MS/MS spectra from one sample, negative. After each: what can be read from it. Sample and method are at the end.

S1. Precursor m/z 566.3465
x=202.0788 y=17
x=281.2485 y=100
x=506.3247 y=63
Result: C27H53NO9P-; most likely C26H52NO7P as [M+HCOO]-. No structure assigned. Likely class: Glycerophospholipids. (p = 0.97).

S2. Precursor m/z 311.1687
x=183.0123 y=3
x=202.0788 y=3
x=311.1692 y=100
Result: [M-H]- of C17H28O3S; a weak lead is 4-undecan-2-ylbenzenesulfonic acid, CCCCCCCCCC(C)c1ccc(S(=O)(=O)O)cc1 or something close to it. Likely class: Benzene and substituted derivatives. A better scan would help confirm this. (p = 0.51).
Candidates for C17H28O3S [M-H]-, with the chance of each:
- 4-undecan-2-ylbenzenesulfonic acid, CCCCCCCCCC(C)c1ccc(S(=O)(=O)O)cc1: 14%
- 4-undecan-3-ylbenzenesulfonic acid, CCCCCCCCC(CC)c1ccc(S(=O)(=O)O)cc1: 4%
- C11-LAS, CCCCCCC(CCCC)c1ccc(S(=O)(=O)O)cc1: 3%
- something else: 79%

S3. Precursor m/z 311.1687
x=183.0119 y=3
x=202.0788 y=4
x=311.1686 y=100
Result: C17H27O3S-; most likely C17H28O3S as [M-H]-. No structure assigned.

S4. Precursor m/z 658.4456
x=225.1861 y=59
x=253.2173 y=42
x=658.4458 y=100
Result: Probably PE 30:2, C35H66NO8P, as [M-H]-. (p = 0.90).

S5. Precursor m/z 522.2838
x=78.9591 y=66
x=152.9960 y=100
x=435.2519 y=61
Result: Lipid LPS 18:1 (C24H46NO9P, [M-H]-); chains and positions are not fixed. (p = 0.91).

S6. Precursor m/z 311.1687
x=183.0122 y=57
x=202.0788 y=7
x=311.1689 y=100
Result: [M-H]- of C17H28O3S; a weak lead is 4-undecan-2-ylbenzenesulfonic acid, CCCCCCCCCC(C)c1ccc(S(=O)(=O)O)cc1 or something close to it. Likely class: Benzene and substituted derivatives. A better scan would help confirm this. (p = 0.51).
Candidates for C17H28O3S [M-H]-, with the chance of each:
- 4-undecan-2-ylbenzenesulfonic acid, CCCCCCCCCC(C)c1ccc(S(=O)(=O)O)cc1: 14%
- 4-undecan-3-ylbenzenesulfonic acid, CCCCCCCCC(CC)c1ccc(S(=O)(=O)O)cc1: 4%
- C11-LAS, CCCCCCC(CCCC)c1ccc(S(=O)(=O)O)cc1: 3%
- something else: 79%

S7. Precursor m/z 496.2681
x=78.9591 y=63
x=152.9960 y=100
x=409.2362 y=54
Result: Probably LPS 16:0, C22H44NO9P, as [M-H]-. (p = 0.87).

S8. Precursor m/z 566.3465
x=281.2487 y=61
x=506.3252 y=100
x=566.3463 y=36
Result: A weak lead: LPC 18:1, C26H52NO7P, [M+HCOO]-. (p = 0.50).

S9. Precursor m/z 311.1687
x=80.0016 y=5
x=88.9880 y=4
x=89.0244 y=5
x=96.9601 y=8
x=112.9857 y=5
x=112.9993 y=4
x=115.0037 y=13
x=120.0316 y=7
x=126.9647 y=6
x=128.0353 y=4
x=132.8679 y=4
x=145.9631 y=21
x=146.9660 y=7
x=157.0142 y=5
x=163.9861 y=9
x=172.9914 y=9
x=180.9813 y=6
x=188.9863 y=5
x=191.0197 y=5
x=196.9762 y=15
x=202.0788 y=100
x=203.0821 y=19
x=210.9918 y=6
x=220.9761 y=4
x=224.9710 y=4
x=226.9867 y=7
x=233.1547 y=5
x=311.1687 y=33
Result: Tentative composition C17H27O3S-. A better scan would help confirm this. Much of the strong signal is not assigned to this ion.

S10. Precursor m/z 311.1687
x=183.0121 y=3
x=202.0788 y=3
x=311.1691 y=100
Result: C17H27O3S-; most likely C17H28O3S as [M-H]-. No structure assigned. Likely class: Benzene and substituted derivatives. (p = 0.74).

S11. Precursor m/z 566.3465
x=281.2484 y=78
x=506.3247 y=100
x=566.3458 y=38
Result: C27H53NO9P-; most likely C26H52NO7P as [M+HCOO]-. No structure assigned. Likely class: Glycerophospholipids. (p = 0.98).

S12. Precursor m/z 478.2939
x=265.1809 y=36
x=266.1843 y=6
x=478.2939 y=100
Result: A weak lead: LPE 18:1, C23H46NO7P, [M-H]-. A better scan would help confirm this. (p = 0.52).

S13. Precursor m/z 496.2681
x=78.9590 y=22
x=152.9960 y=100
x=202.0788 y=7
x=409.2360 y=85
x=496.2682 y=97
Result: Probably LPS 16:0, C22H44NO9P, as [M-H]-. (p = 0.87).

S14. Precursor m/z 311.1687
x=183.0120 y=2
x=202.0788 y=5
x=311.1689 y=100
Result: C17H27O3S-; most likely C17H28O3S as [M-H]-. No structure assigned.

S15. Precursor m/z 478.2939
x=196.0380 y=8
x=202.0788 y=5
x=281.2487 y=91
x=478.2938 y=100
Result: C23H45NO7P-; most likely C23H46NO7P as [M-H]-. No structure assigned. Likely class: Glycerophospholipids. (p = 0.90).

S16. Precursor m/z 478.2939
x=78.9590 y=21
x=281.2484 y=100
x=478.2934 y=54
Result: C23H45NO7P-; most likely C23H46NO7P as [M-H]-. No structure assigned. Likely class: Glycerophospholipids. (p = 0.99).

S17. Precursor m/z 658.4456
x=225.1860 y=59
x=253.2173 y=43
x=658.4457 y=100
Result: Probably PE 30:2, C35H66NO8P, as [M-H]-. (p = 0.90).

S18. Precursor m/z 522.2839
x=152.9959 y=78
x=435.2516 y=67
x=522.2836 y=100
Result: Lipid LPS 18:1 (C24H46NO9P, [M-H]-); chains and positions are not fixed. (p = 0.92).

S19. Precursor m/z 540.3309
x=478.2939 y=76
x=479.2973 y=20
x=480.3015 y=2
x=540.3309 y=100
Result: Tentative composition C25H51NO9P-. (p = 0.76).
